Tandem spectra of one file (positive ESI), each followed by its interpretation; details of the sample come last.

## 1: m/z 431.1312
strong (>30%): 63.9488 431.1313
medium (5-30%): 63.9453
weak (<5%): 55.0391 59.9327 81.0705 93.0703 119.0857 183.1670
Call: By mass alone: 119.0857 C9H11+, 93.0703 C7H9+, 81.0705 C6H9+. Retention 243 s.

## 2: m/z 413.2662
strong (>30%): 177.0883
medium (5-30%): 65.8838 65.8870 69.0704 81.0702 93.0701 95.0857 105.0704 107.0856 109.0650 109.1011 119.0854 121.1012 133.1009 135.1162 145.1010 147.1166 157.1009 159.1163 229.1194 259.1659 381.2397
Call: By mass alone: 157.1009 C12H13+, 147.1166 C11H15+, 145.1010 C11H13+, 133.1009 C10H13+, 119.0854 C9H11+, 109.1011 C8H13+, 109.0650 C7H9O+, 107.0856 C8H11+, 105.0704 C8H9+, 95.0857 C7H11+, 93.0701 C7H9+, 81.0702 C6H9+, 69.0704 C5H9+. Retention 327 s.

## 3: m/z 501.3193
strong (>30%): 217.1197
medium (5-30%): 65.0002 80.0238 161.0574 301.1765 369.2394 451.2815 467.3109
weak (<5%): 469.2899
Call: No annotation. Retention 324 s.

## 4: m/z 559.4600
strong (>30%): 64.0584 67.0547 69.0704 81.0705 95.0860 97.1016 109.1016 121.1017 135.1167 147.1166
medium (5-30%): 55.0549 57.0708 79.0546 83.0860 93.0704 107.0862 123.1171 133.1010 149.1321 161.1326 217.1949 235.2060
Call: By mass alone: 161.1326 C12H17+, 149.1321 C11H17+, 147.1166 C11H15+, 135.1167 C10H15+, 133.1010 C10H13+, 123.1171 C9H15+, 109.1016 C8H13+, 107.0862 C8H11+, 97.1016 C7H13+, 95.0860 C7H11+, 93.0704 C7H9+, 83.0860 C6H11+, 81.0705 C6H9+, 79.0546 C6H7+, 69.0704 C5H9+, 67.0547 C5H7+, 55.0549 C4H7+. Retention 358 s.

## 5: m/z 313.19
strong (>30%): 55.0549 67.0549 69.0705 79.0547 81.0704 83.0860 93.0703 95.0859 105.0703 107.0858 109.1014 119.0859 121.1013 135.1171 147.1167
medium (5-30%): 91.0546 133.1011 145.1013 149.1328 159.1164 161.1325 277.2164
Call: By mass alone: 161.1325 C12H17+, 149.1328 C11H17+, 147.1167 C11H15+, 145.1013 C11H13+, 135.1171 C10H15+, 133.1011 C10H13+, 119.0859 C9H11+, 109.1014 C8H13+, 107.0858 C8H11+, 105.0703 C8H9+, 95.0859 C7H11+, 93.0703 C7H9+, 91.0546 C7H7+, 83.0860 C6H11+, 81.0704 C6H9+, 79.0547 C6H7+, 69.0705 C5H9+, 67.0549 C5H7+, 55.0549 C4H7+. Retention 339 s.

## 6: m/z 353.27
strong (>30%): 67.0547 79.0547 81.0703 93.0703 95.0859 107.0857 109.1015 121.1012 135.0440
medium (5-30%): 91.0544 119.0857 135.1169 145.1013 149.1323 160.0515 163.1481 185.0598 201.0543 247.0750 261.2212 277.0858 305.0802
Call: By mass alone: 163.1481 C12H19+, 149.1323 C11H17+, 145.1013 C11H13+, 135.1169 C10H15+, 119.0857 C9H11+, 109.1015 C8H13+, 107.0857 C8H11+, 95.0859 C7H11+, 93.0703 C7H9+, 91.0544 C7H7+, 81.0703 C6H9+, 79.0547 C6H7+, 67.0547 C5H7+. Retention 279 s.

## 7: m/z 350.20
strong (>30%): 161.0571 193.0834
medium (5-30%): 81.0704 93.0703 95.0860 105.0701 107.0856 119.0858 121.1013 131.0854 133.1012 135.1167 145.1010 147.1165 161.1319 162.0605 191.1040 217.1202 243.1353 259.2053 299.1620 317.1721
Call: By mass alone: 147.1165 C11H15+, 145.1010 C11H13+, 135.1167 C10H15+, 133.1012 C10H13+, 131.0854 C10H11+, 119.0858 C9H11+, 107.0856 C8H11+, 105.0701 C8H9+, 95.0860 C7H11+, 93.0703 C7H9+, 81.0704 C6H9+. Retention 259 s.

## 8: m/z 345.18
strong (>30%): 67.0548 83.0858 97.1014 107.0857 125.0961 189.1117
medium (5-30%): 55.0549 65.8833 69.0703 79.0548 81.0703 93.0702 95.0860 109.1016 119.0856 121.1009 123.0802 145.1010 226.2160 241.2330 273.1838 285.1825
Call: By mass alone: 145.1010 C11H13+, 125.0961 C8H13O+, 119.0856 C9H11+, 109.1016 C8H13+, 107.0857 C8H11+, 97.1014 C7H13+, 95.0860 C7H11+, 93.0702 C7H9+, 83.0858 C6H11+, 81.0703 C6H9+, 79.0548 C6H7+, 69.0703 C5H9+, 67.0548 C5H7+, 55.0549 C4H7+. Retention 285 s.

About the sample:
Organism or sample type: Euphorbiaceae
Mass spectrometer: Q-Exactive Plus
Preparation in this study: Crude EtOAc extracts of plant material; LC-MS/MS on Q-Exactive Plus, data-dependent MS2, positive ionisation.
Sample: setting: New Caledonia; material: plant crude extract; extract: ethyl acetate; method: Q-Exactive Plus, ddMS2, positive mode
Study: New Caledonian Euphorbiaceae part2
Accession: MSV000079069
